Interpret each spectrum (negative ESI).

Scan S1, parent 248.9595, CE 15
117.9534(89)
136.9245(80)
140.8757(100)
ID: Likely inorganic or metal-containing ion. A better scan would help confirm this. (p = 0.78). Observed at 0.4 min.

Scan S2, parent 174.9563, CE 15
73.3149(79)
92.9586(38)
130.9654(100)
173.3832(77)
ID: Likely inorganic or metal-containing ion. A better scan would help confirm this. (p = 0.78). Observed at 0.4 min.

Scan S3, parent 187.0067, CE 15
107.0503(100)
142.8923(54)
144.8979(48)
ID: Likely formula C7H8O4S ([M-H]-, ion C7H7O4S-). Some main peaks are unassigned, so the spectrum may be mixed. Observed at 0.5 min.

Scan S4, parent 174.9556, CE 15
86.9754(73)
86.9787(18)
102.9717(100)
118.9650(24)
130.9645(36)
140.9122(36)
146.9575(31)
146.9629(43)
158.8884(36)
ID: Likely inorganic or metal-containing ion. (p = 0.80). Observed at 0.6 min.

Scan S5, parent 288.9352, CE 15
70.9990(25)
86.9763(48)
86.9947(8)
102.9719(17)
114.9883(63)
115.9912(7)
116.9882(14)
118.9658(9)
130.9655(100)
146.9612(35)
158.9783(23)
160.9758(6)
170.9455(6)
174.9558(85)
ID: Likely inorganic or metal-containing ion. (p = 0.80). Observed at 0.6 min.

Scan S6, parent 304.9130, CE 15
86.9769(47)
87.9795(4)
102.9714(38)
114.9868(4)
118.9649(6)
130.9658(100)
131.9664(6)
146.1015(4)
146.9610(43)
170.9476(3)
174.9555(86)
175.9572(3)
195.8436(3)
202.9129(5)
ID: Likely inorganic or metal-containing ion. (p = 0.80). Observed at 0.6 min.

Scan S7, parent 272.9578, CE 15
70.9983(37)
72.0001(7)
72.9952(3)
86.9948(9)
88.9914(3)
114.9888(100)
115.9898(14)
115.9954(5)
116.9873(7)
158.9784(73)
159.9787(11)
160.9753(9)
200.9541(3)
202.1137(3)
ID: Likely inorganic or metal-containing ion. A better scan would help confirm this. (p = 0.78). Observed at 0.6 min.

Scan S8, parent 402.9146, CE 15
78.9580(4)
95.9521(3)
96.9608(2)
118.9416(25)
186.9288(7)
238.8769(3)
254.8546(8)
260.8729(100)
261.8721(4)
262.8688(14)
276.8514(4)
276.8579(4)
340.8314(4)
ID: Likely inorganic or metal-containing ion. (p = 0.80). Observed at 0.7 min.

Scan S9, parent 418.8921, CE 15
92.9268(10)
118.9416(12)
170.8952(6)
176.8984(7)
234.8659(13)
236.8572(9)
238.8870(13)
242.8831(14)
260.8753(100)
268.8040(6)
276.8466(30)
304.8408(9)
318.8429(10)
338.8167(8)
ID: Likely inorganic or metal-containing ion. A better scan would help confirm this. (p = 0.78). Observed at 0.7 min.

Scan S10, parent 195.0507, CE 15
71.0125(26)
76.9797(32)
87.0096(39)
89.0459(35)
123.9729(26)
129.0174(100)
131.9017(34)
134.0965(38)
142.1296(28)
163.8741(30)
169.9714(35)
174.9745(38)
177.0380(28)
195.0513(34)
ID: Ion formula probably C6H11O7-. Some main peaks are unassigned, so the spectrum may be mixed. Observed at 0.7 min.

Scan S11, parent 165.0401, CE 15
75.0091(100) [C2H3O3- loss of C3H6O3]
97.8615(34)
108.0019(34)
147.0307(32) [C5H7O5- loss of H2O]
151.0514(39)
ID: Likely formula C5H10O6 ([M-H]-, ion C5H9O6-). (p = 0.73). Observed at 0.7 min.
Structure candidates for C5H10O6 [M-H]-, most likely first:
  Xylonic acid, O=C(O)C(O)C(O)C(O)CO, p=0.30
  not listed, p=0.70

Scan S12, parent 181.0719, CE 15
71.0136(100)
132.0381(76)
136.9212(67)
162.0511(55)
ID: [M-H]- of C6H14O6; a weak lead is Mannitol, OCC(O)C(O)C(O)C(O)CO or something close to it. Some main peaks are unassigned, so the spectrum may be mixed. Observed at 0.7 min.

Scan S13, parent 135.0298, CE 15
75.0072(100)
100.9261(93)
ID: Ion formula C4H7O5-; adduct and structure open. A better scan would help confirm this. Some main peaks are unassigned, so the spectrum may be mixed. Observed at 0.7 min.

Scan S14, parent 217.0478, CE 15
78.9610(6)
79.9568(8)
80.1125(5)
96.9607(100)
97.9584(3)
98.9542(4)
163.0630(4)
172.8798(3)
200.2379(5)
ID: Likely inorganic or metal-containing ion. (p = 0.80). Observed at 0.8 min.

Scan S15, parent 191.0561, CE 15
73.0274(3)
81.0362(6)
83.0138(3) [C4H3O2- loss of C3H8O4]
85.0297(21) [C4H5O2- loss of C3H6O4]
93.0335(8) [C6H5O- loss of CH6O5]
96.9602(5)
109.0297(10) [C6H5O2- loss of CH6O4]
110.0248(4)
111.0085(6) [C5H3O3- loss of C2H8O3]
111.0452(4) [C6H7O2- loss of CH4O4]
127.0401(11) [C6H7O3- loss of CH2O2 + H2O]
150.0722(3)
173.0458(9) [C7H9O5- loss of H2O]
191.0560(100) [C7H11O6- precursor]
ID: Tentatively Quinic acid, O=C(O)C1(O)CC(O)C(O)C(O)C1 (C7H12O6, [M-H]-). (p = 0.56). Observed at 0.8 min.
Structure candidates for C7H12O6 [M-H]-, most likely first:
  Quinic acid, O=C(O)C1(O)CC(O)C(O)C(O)C1, p=0.56
  1-hydroperoxy-3,4,5-trihydroxycyclohexane-1-carbaldehyde, O=CC1(OO)CC(O)C(O)C(O)C1, p=0.04
  not listed, p=0.40

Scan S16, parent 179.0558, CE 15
73.0304(48) [C3H5O2- loss of C3H6O4]
75.0088(38) [C2H3O3- loss of C4H8O3]
99.0097(20) [C4H3O3- loss of C2H8O3]
99.0457(18) [C5H7O2- loss of CH4O4]
120.0440(60)
129.0184(31) [C5H5O4- loss of CH6O2]
131.0359(100) [C5H7O4- loss of CH4O2]
135.9140(12)
144.1568(25)
179.0556(33) [C6H11O6- precursor]
ID: [M-H]- of C6H12O6; a weak lead is 2,3,4,5-tetrahydroxyhexanoic acid, CC(O)C(O)C(O)C(O)C(=O)O or something close to it. (p = 0.65). Observed at 0.8 min.
Structure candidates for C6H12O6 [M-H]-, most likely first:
  2,3,4,5-tetrahydroxyhexanoic acid, CC(O)C(O)C(O)C(O)C(=O)O, p=0.65
  3-deoxy-arabino-hexonic acid, O=C(O)C(O)CC(O)C(O)CO, p=0.05
  not listed, p=0.30

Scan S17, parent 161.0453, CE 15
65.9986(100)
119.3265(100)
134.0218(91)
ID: Ion formula C6H9O5-; adduct and structure open. A better scan would help confirm this. Some main peaks are unassigned, so the spectrum may be mixed. Observed at 0.8 min.

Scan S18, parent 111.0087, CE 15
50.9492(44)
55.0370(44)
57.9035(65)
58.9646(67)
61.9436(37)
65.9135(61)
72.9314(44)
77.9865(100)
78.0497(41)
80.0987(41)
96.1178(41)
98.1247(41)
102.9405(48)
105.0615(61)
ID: Ion formula probably C5H3O3-. Some main peaks are unassigned, so the spectrum may be mixed. Observed at 0.9 min.

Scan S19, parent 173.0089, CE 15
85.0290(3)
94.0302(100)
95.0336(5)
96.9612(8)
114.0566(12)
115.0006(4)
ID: Ion formula C6H5O6-; adduct and structure open. Some main peaks are unassigned, so the spectrum may be mixed. Observed at 0.9 min.

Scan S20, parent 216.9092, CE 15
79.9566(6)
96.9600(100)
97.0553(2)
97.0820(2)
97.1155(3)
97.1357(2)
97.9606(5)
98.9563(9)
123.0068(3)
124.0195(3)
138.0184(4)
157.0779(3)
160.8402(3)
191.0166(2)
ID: Likely inorganic or metal-containing ion. A better scan would help confirm this. (p = 0.78). Observed at 0.9 min.

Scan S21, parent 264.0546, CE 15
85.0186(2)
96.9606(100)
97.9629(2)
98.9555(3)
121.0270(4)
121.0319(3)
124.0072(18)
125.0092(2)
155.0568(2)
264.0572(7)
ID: Ranked ion formulas (unconfirmed): C9H14NO6S- (62% of fragment height). Top candidate: [M-H]- of C9H15NO6S. Under C9H14NO6S-: peaks explained: 124.0072 C2H6NO3S-, 96.9606 HO4S-. Observed at 0.9 min.

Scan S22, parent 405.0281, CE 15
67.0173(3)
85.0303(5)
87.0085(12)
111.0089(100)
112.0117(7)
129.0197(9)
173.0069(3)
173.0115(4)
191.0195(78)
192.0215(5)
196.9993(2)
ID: Not annotated. Observed at 1.0 min.

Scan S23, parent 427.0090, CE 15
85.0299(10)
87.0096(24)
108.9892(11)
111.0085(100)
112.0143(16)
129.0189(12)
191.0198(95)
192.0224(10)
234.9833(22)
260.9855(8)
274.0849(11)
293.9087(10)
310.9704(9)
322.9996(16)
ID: No annotation. Observed at 1.1 min.

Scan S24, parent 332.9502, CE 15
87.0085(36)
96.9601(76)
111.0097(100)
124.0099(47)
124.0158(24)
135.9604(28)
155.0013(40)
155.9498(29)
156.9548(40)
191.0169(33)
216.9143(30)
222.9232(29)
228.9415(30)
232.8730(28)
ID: Unknown. Observed at 1.1 min.

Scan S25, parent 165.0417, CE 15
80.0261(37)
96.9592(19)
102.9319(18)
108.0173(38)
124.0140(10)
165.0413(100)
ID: Ion formula probably C6H5N4O2-. Observed at 1.1 min.

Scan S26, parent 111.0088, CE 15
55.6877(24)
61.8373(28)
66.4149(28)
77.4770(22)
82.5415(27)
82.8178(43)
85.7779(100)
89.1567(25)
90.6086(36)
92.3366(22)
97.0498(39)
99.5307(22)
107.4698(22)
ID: Ion formula C5H3O3-; adduct and structure open. A better scan would help confirm this. Some main peaks are unassigned, so the spectrum may be mixed. Observed at 1.1 min.

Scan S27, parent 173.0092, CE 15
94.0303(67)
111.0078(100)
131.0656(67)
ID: Ion formula probably C6H5O6-. Some main peaks are unassigned, so the spectrum may be mixed. Observed at 1.2 min.

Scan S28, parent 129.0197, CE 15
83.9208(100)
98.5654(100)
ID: Ion formula C5H5O4-; adduct and structure open. A better scan would help confirm this. Some main peaks are unassigned, so the spectrum may be mixed. Observed at 1.2 min.

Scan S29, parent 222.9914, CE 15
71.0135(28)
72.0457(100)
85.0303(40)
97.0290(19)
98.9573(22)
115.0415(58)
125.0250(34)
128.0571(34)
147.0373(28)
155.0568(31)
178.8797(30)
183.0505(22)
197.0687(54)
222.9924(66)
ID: Unknown. Observed at 1.2 min.

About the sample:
Mass spectrometer: Waters SYNAPT G2-S
